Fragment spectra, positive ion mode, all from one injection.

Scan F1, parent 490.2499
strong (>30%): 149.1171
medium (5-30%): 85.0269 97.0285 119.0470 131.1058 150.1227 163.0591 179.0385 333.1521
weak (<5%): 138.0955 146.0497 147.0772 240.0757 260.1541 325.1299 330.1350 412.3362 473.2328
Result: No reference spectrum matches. No confident formula. Low-mass fragments fit 149.1171 C7H17O3+, 97.0285 C5H5O2+. Retention time: 1.5 min.

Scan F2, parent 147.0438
strong (>30%): 147.0443 [C9H7O2+ precursor]
medium (5-30%): 119.0492 [C8H7O+ (CO lost)]
weak (<5%): 86.9639 91.0543 [C7H7+ (C2O2 lost)] 92.0607 95.0485 119.0856 120.0530 121.0518 124.9715 131.1085
Result: Composition C9H7O2+; not identified further. A better scan would help confirm this. Estimated probability 0.98. Retention time: 1.5 min.

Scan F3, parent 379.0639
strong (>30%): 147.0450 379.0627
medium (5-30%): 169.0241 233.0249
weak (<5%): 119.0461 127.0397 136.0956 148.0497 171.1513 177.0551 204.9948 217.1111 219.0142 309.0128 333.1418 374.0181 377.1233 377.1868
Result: Ion formula probably C15H16NaO10+. A better scan would help confirm this. Retention time: 1.5 min.

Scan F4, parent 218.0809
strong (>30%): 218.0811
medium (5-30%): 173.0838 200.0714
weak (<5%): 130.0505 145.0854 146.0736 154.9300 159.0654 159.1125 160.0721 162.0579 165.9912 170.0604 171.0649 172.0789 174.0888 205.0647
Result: Composition C12H12NO3+; not identified further. A better scan would help confirm this. Retention time: 1.5 min.

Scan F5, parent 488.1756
strong (>30%): 163.0389 [C9H7O3+] 325.0923
medium (5-30%): 85.0285 [C4H5O2+] 129.0551 [C6H9O3+] 164.0423 179.0332 [C9H7O4+] 326.0953 435.1279 [C21H23O10+ (2 H2O + NH3 lost)] 471.1500 [C21H27O12+ (NH3 lost)]
weak (<5%): 111.0435 147.0651
Result: [M+NH4]+ of C21H26O12; a weak lead is CC1OC(OCC2OC(Oc3ccc4ccc(=O)oc4c3)C(O)C(O)C2O)C(O)C(O)C1O or something close to it. Likely class: Coumarins and derivatives. Estimated probability 0.52. Retention time: 1.5 min.
Possible structures for C21H26O12 [M+NH4]+ (probability): CC1OC(OCC2OC(Oc3ccc4ccc(=O)oc4c3)C(O)C(O)C2O)C(O)C(O)C1O, p=52%; something else, p=48%

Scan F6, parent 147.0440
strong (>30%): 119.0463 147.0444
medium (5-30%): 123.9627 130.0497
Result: Ion formula probably C9H7O2+. Retention time: 1.5 min.

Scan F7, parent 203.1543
strong (>30%): 144.0801 [C10H10N+ (C3H9N lost)] 203.1542 [C13H19N2+ precursor]
medium (5-30%): 145.0851
weak (<5%): 105.0313 115.0528 143.0735 186.0942
Result: Composition C13H19N2+; not identified further. Likely class: Indoles and derivatives. A better scan would help confirm this. Estimated probability 0.97. Retention time: 1.6 min.

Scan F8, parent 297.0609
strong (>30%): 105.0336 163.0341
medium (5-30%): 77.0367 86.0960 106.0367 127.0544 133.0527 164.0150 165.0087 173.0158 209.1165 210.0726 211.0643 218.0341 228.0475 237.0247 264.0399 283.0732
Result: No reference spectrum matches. No confident formula. Low-mass fragments fit 86.0960 C5H12N+. Retention time: 1.6 min.

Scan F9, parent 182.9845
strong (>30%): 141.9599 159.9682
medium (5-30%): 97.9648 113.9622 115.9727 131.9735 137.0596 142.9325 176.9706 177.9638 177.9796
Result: Reads as inorganic or metal-containing ion. Estimated probability 0.80. Retention time: 1.6 min.

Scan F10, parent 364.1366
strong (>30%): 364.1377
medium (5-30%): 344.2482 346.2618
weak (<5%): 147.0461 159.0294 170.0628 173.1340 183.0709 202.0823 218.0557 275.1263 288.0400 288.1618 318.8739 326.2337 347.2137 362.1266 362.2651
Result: Composition C16H23NNaO7+; not identified further. This ion alone may not settle the call. Retention time: 1.7 min.

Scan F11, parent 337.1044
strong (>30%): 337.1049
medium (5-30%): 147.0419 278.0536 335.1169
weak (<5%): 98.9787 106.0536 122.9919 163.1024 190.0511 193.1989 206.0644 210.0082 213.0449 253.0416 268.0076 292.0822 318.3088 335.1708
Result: Ion formula probably C18H18NaO5+. Retention time: 1.7 min.

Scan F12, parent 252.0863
strong (>30%): 91.0541 [C7H7+ benzyl/tropylium] 134.0450 [C4H8NO4+] 252.0857 [C12H14NO5+ precursor]
medium (5-30%): 88.0385 [C3H6NO2+] 116.0334 [C4H6NO3+] 206.0820 234.0784
weak (<5%): 81.0706 85.0297 89.0415 92.0582 129.0535 134.0151 152.0213 189.1613 219.9331 233.0407 235.0830
Result: Likely Phenylacetylaspartic acid, O=C(O)CC(NC(=O)Cc1ccccc1)C(=O)O (C12H13NO5, [M+H]+). Likely class: Carboxylic acids and derivatives. Estimated probability 0.89. Retention time: 1.7 min.
Possible structures for C12H13NO5 [M+H]+ (probability): Phenylacetylaspartic acid, O=C(O)CC(NC(=O)Cc1ccccc1)C(=O)O, p=89%; something else, p=11%

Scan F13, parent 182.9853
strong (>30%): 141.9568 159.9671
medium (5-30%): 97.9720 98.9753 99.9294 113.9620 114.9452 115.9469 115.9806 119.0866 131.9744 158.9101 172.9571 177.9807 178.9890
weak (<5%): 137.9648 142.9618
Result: Reads as inorganic or metal-containing ion. Estimated probability 0.80. Retention time: 1.7 min.

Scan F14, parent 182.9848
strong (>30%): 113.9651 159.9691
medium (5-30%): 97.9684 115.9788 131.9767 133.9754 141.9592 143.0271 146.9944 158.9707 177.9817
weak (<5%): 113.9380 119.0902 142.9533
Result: Reads as inorganic or metal-containing ion. Estimated probability 0.80. Retention time: 1.7 min.

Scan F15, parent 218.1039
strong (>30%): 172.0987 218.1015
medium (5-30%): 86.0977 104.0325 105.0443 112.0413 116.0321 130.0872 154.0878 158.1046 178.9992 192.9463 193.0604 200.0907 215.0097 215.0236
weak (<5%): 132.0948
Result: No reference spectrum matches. No confident formula. Precursor loses CH2O2 to 172.0987. Low-mass fragments fit 105.0443 C6H5N2+. Retention time: 1.8 min.

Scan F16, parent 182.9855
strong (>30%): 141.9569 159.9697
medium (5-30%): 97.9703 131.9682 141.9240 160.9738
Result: Likely iron adduct ion: FeC5H7N2O2+. Estimated probability 0.70. Retention time: 1.8 min.

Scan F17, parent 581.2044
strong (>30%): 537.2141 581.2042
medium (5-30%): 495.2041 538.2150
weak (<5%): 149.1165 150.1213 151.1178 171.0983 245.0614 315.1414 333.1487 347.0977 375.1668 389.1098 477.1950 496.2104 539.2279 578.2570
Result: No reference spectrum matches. No confident formula. Precursor loses CO2 to 537.2141, C3H2O3 to 495.2041. Retention time: 1.8 min.

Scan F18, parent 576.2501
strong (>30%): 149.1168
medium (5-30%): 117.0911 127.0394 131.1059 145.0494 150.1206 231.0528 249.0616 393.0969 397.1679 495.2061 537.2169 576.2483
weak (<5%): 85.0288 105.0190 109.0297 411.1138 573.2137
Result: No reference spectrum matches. No confident formula. Low-mass fragments fit 149.1168 C7H17O3+, 145.0494 C6H9O4+, 117.0911 C6H13O2+. Retention time: 1.8 min.

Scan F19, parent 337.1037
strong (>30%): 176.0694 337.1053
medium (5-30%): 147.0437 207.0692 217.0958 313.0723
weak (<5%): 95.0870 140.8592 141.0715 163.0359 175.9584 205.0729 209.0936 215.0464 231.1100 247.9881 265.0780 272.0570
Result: Ion formula probably C18H18NaO5+. A better scan would help confirm this. Retention time: 1.8 min.

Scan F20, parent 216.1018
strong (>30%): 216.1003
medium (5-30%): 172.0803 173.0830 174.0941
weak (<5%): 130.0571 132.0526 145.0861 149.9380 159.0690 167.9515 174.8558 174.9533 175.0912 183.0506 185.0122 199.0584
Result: Ion formula probably C13H14NO2+. A better scan would help confirm this. Retention time: 1.8 min.

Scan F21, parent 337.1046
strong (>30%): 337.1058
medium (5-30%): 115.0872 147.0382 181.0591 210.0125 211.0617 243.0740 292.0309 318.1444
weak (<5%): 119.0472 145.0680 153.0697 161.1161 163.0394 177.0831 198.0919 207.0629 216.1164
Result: Ion formula probably C18H18NaO5+. A better scan would help confirm this. Retention time: 1.8 min.

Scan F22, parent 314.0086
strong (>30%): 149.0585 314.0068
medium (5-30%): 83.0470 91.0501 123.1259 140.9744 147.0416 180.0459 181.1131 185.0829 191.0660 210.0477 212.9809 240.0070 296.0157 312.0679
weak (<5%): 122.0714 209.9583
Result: Composition C8H10ClN5NaO3S+; not identified further. This ion alone may not settle the call. Retention time: 1.9 min.

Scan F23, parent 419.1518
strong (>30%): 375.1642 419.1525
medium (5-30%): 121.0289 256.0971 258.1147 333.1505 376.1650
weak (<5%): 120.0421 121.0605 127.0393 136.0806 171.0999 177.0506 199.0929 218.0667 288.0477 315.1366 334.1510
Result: Ion formula probably C16H28NaO11+. A better scan would help confirm this. Retention time: 1.9 min.

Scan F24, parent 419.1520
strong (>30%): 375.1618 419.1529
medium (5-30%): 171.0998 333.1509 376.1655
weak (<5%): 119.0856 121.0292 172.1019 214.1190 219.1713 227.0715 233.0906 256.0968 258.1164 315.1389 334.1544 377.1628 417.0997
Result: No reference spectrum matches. No confident formula. Precursor loses CO2 to 375.1618, C3H2O3 to 333.1509. Retention time: 1.9 min.

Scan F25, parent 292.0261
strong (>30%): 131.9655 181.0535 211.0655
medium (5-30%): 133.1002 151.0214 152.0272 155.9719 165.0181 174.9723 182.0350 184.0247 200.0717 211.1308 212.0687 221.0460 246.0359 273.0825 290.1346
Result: Composition C8H11ClN5O3S+; not identified further. Retention time: 1.9 min.

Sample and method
Organism or sample type: Citrus sinensis
Instrument: maXis 4G
Preparation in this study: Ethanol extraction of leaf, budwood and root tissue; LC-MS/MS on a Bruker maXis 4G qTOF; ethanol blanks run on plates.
Material: Roots
Strain: Ruby Red scion
Extract: ethanol
Setting: orchard grove
Genotype: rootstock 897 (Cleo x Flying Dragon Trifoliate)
Disease rating: 1
Dataset: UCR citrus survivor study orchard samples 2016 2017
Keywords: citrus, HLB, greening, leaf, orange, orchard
